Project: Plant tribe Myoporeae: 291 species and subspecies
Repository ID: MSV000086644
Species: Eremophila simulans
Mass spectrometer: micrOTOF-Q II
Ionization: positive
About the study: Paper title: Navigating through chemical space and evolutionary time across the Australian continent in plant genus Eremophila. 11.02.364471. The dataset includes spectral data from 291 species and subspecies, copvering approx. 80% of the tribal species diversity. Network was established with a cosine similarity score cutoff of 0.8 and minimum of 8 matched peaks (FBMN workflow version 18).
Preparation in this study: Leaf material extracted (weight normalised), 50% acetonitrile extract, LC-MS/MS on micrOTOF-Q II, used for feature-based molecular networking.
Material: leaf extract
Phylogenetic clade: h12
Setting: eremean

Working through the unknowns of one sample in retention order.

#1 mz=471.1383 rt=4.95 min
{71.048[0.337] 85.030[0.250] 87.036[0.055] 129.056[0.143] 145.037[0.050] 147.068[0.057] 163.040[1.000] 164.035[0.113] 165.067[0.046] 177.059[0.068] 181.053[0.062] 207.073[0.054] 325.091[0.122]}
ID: Likely metal adduct ion. Confidence 0.58.

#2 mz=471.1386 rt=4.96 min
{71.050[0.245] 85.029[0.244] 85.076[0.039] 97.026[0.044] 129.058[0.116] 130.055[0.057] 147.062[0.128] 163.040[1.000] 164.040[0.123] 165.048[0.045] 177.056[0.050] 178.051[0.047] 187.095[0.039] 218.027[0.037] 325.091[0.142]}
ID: Likely metal adduct ion. Confidence 0.58.

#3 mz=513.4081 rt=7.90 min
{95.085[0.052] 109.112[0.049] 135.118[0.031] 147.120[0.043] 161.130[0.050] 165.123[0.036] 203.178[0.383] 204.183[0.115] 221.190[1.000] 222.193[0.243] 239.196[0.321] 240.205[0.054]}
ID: Assigned ions: 221.190 C15H25O+, 203.178 C15H23+, 161.130 C12H17+, 95.085 C7H11+. Tentative composition C30H57O6+. Confidence 0.73.

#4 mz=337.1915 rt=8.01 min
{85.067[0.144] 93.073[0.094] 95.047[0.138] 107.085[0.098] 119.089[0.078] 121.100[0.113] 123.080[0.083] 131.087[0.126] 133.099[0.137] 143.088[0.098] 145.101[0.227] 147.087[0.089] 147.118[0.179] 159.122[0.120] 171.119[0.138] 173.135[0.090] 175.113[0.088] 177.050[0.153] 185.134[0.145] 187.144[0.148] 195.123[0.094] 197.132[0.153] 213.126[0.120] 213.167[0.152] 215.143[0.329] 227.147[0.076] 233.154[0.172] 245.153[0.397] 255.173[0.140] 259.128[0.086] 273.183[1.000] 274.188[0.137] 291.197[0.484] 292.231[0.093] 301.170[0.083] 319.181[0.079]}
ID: Main product ions: 245.153 C16H21O2+, 233.154 C15H21O2+, 215.143 C15H19O+, 197.132 C15H17+, 187.144 C9H19N2O2+, 147.118 C11H15+. Tentative composition C21H25N2O2+. Confidence 0.54.

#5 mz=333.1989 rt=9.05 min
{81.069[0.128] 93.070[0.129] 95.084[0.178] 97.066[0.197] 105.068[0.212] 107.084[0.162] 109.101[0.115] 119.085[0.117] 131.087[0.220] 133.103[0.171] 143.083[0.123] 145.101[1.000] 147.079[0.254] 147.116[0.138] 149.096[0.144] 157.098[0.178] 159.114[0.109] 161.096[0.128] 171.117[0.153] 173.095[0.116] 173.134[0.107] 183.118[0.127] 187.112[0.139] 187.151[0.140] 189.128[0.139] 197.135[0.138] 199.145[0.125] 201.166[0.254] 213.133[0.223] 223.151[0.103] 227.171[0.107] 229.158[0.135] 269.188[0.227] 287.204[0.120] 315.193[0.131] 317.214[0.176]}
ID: Tentative composition C18H30NaO4+. This spectrum alone may not be enough to confirm it. Confidence 0.52.

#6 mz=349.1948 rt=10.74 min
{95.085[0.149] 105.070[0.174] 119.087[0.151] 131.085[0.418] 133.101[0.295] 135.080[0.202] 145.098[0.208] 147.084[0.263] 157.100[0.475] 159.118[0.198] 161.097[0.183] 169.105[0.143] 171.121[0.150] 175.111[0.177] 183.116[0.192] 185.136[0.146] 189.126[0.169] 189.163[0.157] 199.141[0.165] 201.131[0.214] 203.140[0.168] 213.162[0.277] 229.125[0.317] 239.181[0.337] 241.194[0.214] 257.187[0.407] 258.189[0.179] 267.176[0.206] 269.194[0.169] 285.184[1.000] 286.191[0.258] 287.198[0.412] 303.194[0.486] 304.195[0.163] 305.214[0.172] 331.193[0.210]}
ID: Tentative composition C18H30NaO5+. This spectrum alone may not be enough to confirm it. Confidence 0.50.

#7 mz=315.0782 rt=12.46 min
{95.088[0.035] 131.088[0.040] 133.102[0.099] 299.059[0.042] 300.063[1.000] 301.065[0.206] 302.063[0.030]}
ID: Likely metal adduct ion. Confidence 0.62.

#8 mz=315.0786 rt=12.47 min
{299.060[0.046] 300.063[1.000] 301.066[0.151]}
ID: Likely metal adduct ion. Confidence 0.62.

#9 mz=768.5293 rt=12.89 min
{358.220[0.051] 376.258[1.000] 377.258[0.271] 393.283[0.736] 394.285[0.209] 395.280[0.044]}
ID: Tentative composition C42H70N7O6+. Another ion of the same compound would help confirm this. Confidence 0.54.

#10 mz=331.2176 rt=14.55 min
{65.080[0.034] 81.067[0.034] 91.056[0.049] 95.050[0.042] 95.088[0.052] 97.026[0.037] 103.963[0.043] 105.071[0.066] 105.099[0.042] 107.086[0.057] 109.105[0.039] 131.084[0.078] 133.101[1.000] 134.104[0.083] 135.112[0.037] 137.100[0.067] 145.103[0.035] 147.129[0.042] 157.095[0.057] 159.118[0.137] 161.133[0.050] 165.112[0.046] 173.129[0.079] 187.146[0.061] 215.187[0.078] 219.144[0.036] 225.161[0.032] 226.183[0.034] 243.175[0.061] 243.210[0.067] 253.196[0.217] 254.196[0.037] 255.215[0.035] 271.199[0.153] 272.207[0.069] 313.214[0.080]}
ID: Fragments: 253.196 C19H25+, 159.118 C12H15+, 131.084 C10H11+, 105.071 C8H9+. Tentative composition C23H27N2+. Confidence 0.50.

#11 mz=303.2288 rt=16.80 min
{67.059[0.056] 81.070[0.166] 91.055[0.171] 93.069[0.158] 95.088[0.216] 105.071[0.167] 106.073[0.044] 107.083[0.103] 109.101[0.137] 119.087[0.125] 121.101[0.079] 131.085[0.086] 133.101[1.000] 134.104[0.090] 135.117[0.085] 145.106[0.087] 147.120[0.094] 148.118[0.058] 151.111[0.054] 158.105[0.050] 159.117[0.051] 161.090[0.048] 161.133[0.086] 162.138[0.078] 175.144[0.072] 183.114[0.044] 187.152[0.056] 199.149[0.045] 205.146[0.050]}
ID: Tentative composition C20H31O2+. Confidence 0.84.

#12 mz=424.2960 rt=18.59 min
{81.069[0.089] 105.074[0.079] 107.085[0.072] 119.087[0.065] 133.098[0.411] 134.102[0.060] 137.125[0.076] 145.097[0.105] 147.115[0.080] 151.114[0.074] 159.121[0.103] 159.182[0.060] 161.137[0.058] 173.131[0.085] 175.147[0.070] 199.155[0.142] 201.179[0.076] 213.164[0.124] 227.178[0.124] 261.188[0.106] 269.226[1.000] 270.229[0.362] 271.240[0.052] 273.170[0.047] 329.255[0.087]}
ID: Peaks explained: 269.226 C20H29+, 213.164 C16H21+. [M+H]+ of C26H37N3O2; best candidate, uncertain: CC(C=CC1=C(C)CCCC1(C)C)=CC=CC(C)=CCNC(Cc1cnc[nH]1)C(=O)O. Confidence 0.55.
Ranked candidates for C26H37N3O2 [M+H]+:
- 0.55 CC(C=CC1=C(C)CCCC1(C)C)=CC=CC(C)=CCNC(Cc1cnc[nH]1)C(=O)O
- 0.45 something else

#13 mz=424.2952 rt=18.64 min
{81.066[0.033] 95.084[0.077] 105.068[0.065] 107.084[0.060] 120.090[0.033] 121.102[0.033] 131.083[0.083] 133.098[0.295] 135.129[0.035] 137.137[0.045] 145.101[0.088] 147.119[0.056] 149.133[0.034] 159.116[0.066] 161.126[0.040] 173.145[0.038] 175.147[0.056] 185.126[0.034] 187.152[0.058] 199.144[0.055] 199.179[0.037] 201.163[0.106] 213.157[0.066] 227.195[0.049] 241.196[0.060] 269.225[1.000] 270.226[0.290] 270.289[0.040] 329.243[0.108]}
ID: Main product ions: 201.163 C15H21+, 131.083 C5H11N2O2+, 95.084 C7H11+. Tentatively CC(C=CC1=C(C)CCCC1(C)C)=CC=CC(C)=CCNC(Cc1cnc[nH]1)C(=O)O or a related isomer (C26H37N3O2, [M+H]+). Confidence 0.60.
Ranked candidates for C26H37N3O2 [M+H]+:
- 0.26 CC(C=CC1=C(C)CCCC1(C)C)=CC=CC(C)=CCNC(Cc1cnc[nH]1)C(=O)O
- 0.74 something else

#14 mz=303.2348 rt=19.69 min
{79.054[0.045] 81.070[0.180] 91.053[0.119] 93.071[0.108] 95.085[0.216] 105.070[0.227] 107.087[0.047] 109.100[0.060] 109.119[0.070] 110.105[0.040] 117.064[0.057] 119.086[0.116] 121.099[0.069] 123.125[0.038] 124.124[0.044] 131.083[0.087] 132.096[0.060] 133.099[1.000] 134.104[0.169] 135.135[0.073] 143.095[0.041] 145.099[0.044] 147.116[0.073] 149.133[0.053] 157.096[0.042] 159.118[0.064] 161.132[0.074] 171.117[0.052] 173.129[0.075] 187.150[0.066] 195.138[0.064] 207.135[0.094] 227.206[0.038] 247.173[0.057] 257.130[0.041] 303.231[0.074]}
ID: Peaks explained: 105.070 C8H9+, 95.085 C7H11+. Ion formula C20H31O2+; adduct and structure open. Some main peaks are unassigned, so the spectrum may be mixed.

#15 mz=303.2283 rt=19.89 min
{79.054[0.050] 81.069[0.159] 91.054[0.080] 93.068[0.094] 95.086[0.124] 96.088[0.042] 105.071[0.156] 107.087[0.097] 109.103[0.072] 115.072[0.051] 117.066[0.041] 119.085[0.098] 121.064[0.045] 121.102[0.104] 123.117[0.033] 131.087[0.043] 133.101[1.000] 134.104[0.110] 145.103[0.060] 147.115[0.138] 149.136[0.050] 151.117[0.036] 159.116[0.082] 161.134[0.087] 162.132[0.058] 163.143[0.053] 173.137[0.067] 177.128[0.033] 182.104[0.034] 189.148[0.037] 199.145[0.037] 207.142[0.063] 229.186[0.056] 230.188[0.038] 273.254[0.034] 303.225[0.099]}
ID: Assigned ions: 147.115 C11H15+, 121.102 C9H13+, 119.085 C9H11+, 105.071 C8H9+, 95.086 C7H11+, 81.069 C6H9+. Tentative composition C20H31O2+. Confidence 0.75.

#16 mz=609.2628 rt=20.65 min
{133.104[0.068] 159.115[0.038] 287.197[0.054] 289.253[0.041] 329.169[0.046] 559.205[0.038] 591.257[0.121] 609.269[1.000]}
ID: Tentative composition C32H42NaO10+. A better scan would help confirm this. Confidence 0.76.
